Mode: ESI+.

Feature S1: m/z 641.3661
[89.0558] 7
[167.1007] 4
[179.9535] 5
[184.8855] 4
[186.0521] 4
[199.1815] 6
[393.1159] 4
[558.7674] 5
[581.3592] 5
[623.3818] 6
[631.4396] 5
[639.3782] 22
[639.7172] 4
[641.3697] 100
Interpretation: Ion formula C32H58KO10+; adduct and structure open. Another ion of the same compound would help confirm this. Retention 706 s.

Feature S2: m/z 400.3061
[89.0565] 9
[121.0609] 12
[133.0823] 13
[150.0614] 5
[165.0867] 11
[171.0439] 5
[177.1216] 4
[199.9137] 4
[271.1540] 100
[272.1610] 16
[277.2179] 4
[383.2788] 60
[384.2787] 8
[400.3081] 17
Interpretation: [M+NH4]+ of C22H38O5; best candidate, uncertain: Triton X-45(n=4), CC(C)(C)CC(C)(C)c1ccc(OCCOCCOCCOCCO)cc1. A better scan would help confirm this. Confidence 0.52. Retention 707 s.
Fragment ions: 400.3081 C22H42NO5+ precursor; 383.2788 C22H39O5+; 271.1540 C14H23O5+
Chance of each structure for C22H38O5 [M+NH4]+: Triton X-45(n=4), CC(C)(C)CC(C)(C)c1ccc(OCCOCCOCCOCCO)cc1 (0.52); none of these (0.48)

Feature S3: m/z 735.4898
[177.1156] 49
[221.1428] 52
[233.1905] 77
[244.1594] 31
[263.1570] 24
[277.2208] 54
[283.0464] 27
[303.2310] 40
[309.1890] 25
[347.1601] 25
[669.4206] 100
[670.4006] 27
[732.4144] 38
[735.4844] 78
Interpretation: Best ion formula, uncertain: C38H71O13+. A better scan would help confirm this. Retention 707 s.

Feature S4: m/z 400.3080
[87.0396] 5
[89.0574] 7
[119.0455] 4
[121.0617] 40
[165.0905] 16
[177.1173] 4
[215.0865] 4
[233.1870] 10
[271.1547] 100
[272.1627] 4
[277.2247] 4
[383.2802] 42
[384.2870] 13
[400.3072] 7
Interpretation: [M+NH4]+ of C22H38O5; best candidate, uncertain: Triton X-45(n=4), CC(C)(C)CC(C)(C)c1ccc(OCCOCCOCCOCCO)cc1. Confidence 0.68. Retention 708 s.
Fragment ions: 400.3072 C22H42NO5+ precursor; 383.2802 C22H39O5+; 271.1547 C14H23O5+; 165.0905 C10H13O2+
Chance of each structure for C22H38O5 [M+NH4]+: Triton X-45(n=4), CC(C)(C)CC(C)(C)c1ccc(OCCOCCOCCOCCO)cc1 (0.68); none of these (0.32)

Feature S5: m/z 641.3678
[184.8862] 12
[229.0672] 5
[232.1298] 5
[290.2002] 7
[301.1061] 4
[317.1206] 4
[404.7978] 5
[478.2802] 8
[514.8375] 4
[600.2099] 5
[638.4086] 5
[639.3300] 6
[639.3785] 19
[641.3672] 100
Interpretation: Ion formula C32H58KO10+; adduct and structure open. Another ion of the same compound would help confirm this. Retention 709 s.

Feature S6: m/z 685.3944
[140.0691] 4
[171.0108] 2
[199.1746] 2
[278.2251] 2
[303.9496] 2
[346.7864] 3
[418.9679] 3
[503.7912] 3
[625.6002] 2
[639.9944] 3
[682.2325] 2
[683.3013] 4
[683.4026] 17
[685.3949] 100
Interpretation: Best ion formula, uncertain: C37H58NaO10+. A better scan would help confirm this. Retention 709 s.

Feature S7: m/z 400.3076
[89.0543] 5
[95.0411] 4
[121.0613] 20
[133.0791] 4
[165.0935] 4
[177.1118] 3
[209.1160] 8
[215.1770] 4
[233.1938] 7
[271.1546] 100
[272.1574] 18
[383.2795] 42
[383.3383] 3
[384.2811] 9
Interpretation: [M+NH4]+ of C22H38O5; best candidate, uncertain: Triton X-45(n=4), CC(C)(C)CC(C)(C)c1ccc(OCCOCCOCCOCCO)cc1. A better scan would help confirm this. Confidence 0.65. Retention 710 s.
Fragment ions: 383.2795 C22H39O5+; 271.1546 C14H23O5+; 215.1770 C16H23+; 209.1160 C12H17O3+
Chance of each structure for C22H38O5 [M+NH4]+: Triton X-45(n=4), CC(C)(C)CC(C)(C)c1ccc(OCCOCCOCCOCCO)cc1 (0.65); none of these (0.35)

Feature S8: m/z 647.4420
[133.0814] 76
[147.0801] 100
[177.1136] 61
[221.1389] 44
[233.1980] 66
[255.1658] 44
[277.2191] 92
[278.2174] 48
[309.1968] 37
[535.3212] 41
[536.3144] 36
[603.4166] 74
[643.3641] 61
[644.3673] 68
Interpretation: Best ion formula, uncertain: C34H63O11+. A better scan would help confirm this. Much of the strong signal is not assigned to this ion. Retention 710 s.

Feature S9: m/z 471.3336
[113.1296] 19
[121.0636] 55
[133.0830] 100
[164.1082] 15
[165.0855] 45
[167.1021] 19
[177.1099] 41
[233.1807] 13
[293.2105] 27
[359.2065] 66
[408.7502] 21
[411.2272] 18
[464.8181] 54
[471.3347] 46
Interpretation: Best ion formula, uncertain: C26H47O7+. A better scan would help confirm this. Much of the strong signal is not assigned to this ion. Retention 710 s.

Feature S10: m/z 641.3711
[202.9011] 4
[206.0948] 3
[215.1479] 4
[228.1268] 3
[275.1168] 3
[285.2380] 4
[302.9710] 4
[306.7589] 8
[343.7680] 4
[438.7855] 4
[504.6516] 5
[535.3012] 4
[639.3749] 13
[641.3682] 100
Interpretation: Ion formula C32H58KO10+; adduct and structure open. Another ion of the same compound would help confirm this. Retention 710 s.

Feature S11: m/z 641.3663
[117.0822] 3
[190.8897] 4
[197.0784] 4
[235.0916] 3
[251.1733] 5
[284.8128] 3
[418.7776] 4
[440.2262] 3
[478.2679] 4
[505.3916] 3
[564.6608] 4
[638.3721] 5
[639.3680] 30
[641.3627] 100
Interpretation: Ion formula C32H58KO10+; adduct and structure open. Another ion of the same compound would help confirm this. Retention 713 s.

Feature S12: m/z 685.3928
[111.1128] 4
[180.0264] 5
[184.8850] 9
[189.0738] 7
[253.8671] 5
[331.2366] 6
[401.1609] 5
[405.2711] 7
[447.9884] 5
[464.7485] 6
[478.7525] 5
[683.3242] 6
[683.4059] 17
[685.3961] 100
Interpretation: Best ion formula, uncertain: C37H58NaO10+. A better scan would help confirm this. Retention 713 s.

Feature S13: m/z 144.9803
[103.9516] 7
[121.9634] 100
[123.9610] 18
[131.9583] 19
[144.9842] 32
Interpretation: Best ion formula, uncertain: C2H7ClO3P+. A better scan would help confirm this. Much of the strong signal is not assigned to this ion. Retention 714 s.

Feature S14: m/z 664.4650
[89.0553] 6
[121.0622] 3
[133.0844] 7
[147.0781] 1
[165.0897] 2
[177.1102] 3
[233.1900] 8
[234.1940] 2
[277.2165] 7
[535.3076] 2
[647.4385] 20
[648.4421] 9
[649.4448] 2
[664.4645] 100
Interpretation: [M+NH4]+ of C34H62O11; best candidate, uncertain: Oxtoxynol-10, CC(C)(C)CC(C)(C)c1ccc(OCCOCCOCCOCCOCCOCCOCCOCCOCCOCCO)cc1. Confidence 0.61. Retention 714 s.
Fragment ions: 664.4645 C34H66NO11+ precursor; 647.4385 C34H63O11+; 535.3076 C26H47O11+; 277.2165 C18H29O2+; 165.0897 C10H13O2+
Chance of each structure for C34H62O11 [M+NH4]+: Oxtoxynol-10, CC(C)(C)CC(C)(C)c1ccc(OCCOCCOCCOCCOCCOCCOCCOCCOCCOCCO)cc1 (0.61); CCCCCCCCc1ccc(OCCOCCOCCOCCOCCOCCOCCOCCOCCOCCO)cc1 (0.10); CCCCCC(C)(C)c1ccc(OCCOCCOCCOCCOCCOCCOCCOCCOCCOCCO)cc1 (0.04); none of these (0.25)

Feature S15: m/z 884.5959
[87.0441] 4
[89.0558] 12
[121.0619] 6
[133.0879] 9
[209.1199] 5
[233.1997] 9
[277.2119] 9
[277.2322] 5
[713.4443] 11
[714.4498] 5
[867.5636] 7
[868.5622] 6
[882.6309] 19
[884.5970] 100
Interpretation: Neutral losses: NH3 to 867.5636. By mass alone: 87.0441 C4H7O2+. Retention 715 s.

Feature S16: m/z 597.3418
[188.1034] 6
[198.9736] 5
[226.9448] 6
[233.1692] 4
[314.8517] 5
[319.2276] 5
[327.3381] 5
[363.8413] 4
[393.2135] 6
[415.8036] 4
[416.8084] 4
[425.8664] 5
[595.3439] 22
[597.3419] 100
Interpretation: Ion formula C30H54KO9+; adduct and structure open. Another ion of the same compound would help confirm this. Retention 716 s.

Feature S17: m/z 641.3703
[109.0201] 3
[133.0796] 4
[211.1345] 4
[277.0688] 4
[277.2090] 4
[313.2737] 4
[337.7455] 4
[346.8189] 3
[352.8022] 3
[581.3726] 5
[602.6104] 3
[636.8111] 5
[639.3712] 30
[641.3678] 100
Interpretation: Ion formula C32H58KO10+; adduct and structure open. Another ion of the same compound would help confirm this. Retention 717 s.

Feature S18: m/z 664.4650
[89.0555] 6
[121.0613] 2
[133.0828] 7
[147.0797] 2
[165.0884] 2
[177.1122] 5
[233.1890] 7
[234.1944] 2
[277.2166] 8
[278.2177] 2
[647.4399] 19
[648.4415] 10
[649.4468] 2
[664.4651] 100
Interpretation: [M+NH4]+ of C34H62O11; best candidate, uncertain: Oxtoxynol-10, CC(C)(C)CC(C)(C)c1ccc(OCCOCCOCCOCCOCCOCCOCCOCCOCCOCCO)cc1. Confidence 0.60. Retention 718 s.
Fragment ions: 664.4651 C34H66NO11+ precursor; 647.4399 C34H63O11+; 277.2166 C18H29O2+; 147.0797 C10H11O+
Chance of each structure for C34H62O11 [M+NH4]+: Oxtoxynol-10, CC(C)(C)CC(C)(C)c1ccc(OCCOCCOCCOCCOCCOCCOCCOCCOCCOCCO)cc1 (0.60); CCCCCCCCc1ccc(OCCOCCOCCOCCOCCOCCOCCOCCOCCOCCO)cc1 (0.10); CCCCCC(C)(C)c1ccc(OCCOCCOCCOCCOCCOCCOCCOCCOCCOCCO)cc1 (0.04); none of these (0.26)

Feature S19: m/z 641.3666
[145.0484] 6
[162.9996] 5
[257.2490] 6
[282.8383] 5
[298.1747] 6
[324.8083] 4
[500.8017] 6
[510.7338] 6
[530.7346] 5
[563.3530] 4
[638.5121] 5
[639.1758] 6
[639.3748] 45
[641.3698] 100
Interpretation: Ion formula C32H58KO10+; adduct and structure open. Another ion of the same compound would help confirm this. Retention 718 s.

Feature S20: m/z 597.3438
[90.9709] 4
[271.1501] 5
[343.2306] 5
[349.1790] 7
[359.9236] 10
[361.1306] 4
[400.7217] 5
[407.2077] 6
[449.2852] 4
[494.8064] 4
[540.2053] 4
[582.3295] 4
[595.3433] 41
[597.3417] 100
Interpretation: Ion formula C30H54KO9+; adduct and structure open. Another ion of the same compound would help confirm this. Retention 718 s.

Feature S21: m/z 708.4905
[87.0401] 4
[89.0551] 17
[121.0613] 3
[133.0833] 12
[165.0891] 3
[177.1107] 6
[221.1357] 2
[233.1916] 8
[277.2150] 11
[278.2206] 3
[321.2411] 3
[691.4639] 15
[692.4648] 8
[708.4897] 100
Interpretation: Ion formula C36H70NO12+; adduct and structure open. A better scan would help confirm this. Retention 719 s.

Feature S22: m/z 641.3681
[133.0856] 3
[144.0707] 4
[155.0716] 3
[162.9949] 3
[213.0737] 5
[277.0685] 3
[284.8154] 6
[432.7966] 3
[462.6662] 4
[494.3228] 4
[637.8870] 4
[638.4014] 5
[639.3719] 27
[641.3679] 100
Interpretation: Ion formula C32H58KO10+; adduct and structure open. Another ion of the same compound would help confirm this. Retention 719 s.

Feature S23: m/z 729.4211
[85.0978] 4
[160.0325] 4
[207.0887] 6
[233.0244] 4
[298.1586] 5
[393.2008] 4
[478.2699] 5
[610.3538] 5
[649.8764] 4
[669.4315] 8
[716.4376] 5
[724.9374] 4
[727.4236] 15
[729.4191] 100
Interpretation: Ion formula C36H66KO12+; adduct and structure open. Another ion of the same compound would help confirm this. Retention 719 s.

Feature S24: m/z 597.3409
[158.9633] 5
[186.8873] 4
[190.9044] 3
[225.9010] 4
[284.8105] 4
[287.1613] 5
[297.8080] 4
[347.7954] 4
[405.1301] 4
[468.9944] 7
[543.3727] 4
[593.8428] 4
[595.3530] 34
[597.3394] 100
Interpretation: Ion formula C30H54KO9+; adduct and structure open. Another ion of the same compound would help confirm this. Retention 719 s.

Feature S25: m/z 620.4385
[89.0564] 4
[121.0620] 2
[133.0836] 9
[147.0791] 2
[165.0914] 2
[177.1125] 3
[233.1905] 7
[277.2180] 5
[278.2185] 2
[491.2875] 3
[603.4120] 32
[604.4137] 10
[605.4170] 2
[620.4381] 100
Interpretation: [M+NH4]+ of C32H58O10; best candidate, uncertain: Igepal CA, CC(C)(C)CC(C)(C)c1ccc(OCCOCCOCCOCCOCCOCCOCCOCCOCCO)cc1. Confidence 0.60. Retention 722 s.
Fragment ions: 620.4381 C32H62NO10+ precursor; 603.4120 C32H59O10+; 491.2875 C24H43O10+; 165.0914 C10H13O2+; 147.0791 C10H11O+
Chance of each structure for C32H58O10 [M+NH4]+: Igepal CA, CC(C)(C)CC(C)(C)c1ccc(OCCOCCOCCOCCOCCOCCOCCOCCOCCO)cc1 (0.60); CCCCCCCCc1ccc(OCCOCCOCCOCCOCCOCCOCCOCCOCCO)cc1 (0.13); none of these (0.27)

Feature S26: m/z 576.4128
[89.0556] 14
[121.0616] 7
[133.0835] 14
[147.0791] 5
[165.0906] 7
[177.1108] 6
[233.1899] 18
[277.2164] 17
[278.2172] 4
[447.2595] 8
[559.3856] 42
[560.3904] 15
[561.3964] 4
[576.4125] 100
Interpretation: [M+NH4]+ of C30H54O9, probably Anapoe-X-114, CC(C)(C)CC(C)(C)c1ccc(OCCOCCOCCOCCOCCOCCOCCOCCO)cc1. Confidence 0.74. Retention 722 s.
Fragment ions: 576.4125 C30H58NO9+ precursor; 559.3856 C30H55O9+; 447.2595 C22H39O9+ (piece *c1ccc(OCCOCCOCCOCCOCCOCCOCCOCCO)cc1); 277.2164 C18H29O2+ (piece *CCOCCOc1ccc(C(C)(C)CC(C)(C)C)cc1); 165.0906 C10H13O2+; 147.0791 C10H11O+
Chance of each structure for C30H54O9 [M+NH4]+: Anapoe-X-114, CC(C)(C)CC(C)(C)c1ccc(OCCOCCOCCOCCOCCOCCOCCOCCO)cc1 (0.74); CCCCCCCCc1ccc(OCCOCCOCCOCCOCCOCCOCCOCCO)cc1 (0.04); none of these (0.22)

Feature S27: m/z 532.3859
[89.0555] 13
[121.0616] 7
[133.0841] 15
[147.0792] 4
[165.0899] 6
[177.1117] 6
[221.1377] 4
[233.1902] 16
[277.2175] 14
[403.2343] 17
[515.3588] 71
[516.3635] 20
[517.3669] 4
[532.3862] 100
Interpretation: [M+NH4]+ of C28H50O8, probably CC(C)(C)CC(C)(C)c1ccc(OCCOCCOCCOCCOCCOCCOCCO)cc1. Confidence 0.76. Retention 722 s.
Fragment ions: 532.3862 C28H54NO8+ precursor; 515.3588 C28H51O8+; 403.2343 C20H35O8+ (piece *c1ccc(OCCOCCOCCOCCOCCOCCOCCO)cc1); 277.2175 C18H29O2+ (piece *CCOCCOc1ccc(C(C)(C)CC(C)(C)C)cc1); 165.0899 C10H13O2+; 147.0792 C10H11O+
Chance of each structure for C28H50O8 [M+NH4]+: CC(C)(C)CC(C)(C)c1ccc(OCCOCCOCCOCCOCCOCCOCCO)cc1 (0.76); CCCCCC(C)(C)c1ccc(OCCOCCOCCOCCOCCOCCOCCO)cc1 (0.04); none of these (0.20)

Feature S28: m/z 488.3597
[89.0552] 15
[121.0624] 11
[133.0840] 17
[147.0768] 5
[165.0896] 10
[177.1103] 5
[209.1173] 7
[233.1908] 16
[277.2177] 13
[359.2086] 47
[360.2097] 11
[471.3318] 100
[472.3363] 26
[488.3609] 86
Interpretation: [M+NH4]+ of C26H46O7, probably CC(C)(C)CC(C)(C)c1ccc(OCCOCCOCCOCCOCCOCCO)cc1. Confidence 0.75. Retention 722 s.
Fragment ions: 488.3609 C26H50NO7+ precursor; 471.3318 C26H47O7+; 209.1173 C12H17O3+; 165.0896 C10H13O2+
Chance of each structure for C26H46O7 [M+NH4]+: CC(C)(C)CC(C)(C)c1ccc(OCCOCCOCCOCCOCCOCCO)cc1 (0.75); none of these (0.25)

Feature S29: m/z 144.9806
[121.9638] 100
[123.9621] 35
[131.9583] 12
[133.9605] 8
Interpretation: Reads as inorganic or metal-containing ion. A better scan would help confirm this. Confidence 0.74. Retention 723 s.

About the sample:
Source: Citrus sinensis
MS platform: maXis 4G
Sample metadata: extract: ethanol (100%); material: leaf
Title: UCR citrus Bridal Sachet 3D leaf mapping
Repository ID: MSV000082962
